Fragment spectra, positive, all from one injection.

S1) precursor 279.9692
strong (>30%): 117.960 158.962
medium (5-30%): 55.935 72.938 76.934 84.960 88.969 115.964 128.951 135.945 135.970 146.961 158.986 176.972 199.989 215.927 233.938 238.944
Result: Likely inorganic or metal-containing ion. tR 6.3 min.

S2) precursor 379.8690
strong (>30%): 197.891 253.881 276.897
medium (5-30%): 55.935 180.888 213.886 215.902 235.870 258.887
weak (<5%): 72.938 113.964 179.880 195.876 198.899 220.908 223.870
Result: Likely inorganic or metal-containing ion. tR 6.4 min.

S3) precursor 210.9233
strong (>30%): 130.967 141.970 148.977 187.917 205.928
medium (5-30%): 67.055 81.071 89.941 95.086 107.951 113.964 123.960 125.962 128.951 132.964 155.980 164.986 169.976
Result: Likely inorganic or metal-containing ion. tR 6.4 min.

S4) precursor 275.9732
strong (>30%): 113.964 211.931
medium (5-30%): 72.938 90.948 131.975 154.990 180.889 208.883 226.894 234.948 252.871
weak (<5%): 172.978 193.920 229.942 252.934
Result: Likely inorganic or metal-containing ion. tR 6.3 min.

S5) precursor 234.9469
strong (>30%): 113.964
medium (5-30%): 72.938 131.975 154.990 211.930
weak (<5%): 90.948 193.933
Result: Likely inorganic or metal-containing ion. tR 6.3 min.

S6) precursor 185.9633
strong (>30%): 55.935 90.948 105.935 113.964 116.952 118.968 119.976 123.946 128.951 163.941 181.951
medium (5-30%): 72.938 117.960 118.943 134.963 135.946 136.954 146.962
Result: Likely inorganic or metal-containing ion. tR 6.3 min.

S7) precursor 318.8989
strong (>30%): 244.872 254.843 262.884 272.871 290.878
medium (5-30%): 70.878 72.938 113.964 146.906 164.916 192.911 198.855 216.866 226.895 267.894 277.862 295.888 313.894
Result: Likely inorganic or metal-containing ion. tR 6.4 min.

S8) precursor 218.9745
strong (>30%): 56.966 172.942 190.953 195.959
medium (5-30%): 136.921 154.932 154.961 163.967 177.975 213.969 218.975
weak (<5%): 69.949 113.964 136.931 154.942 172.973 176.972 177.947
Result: Likely inorganic or metal-containing ion. tR 6.1 min.

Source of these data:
Species: Mus musculus
Mass spectrometer: Q Exactive Plus
Study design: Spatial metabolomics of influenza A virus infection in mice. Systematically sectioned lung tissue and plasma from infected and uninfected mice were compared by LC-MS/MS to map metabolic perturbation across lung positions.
Latitude and longitude as deposited: 35.19 N, 97.44 W
Method: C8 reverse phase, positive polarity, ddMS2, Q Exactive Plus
Health: influenza
Treatment: influenza A virus infection
Material: lung tissue
Extract: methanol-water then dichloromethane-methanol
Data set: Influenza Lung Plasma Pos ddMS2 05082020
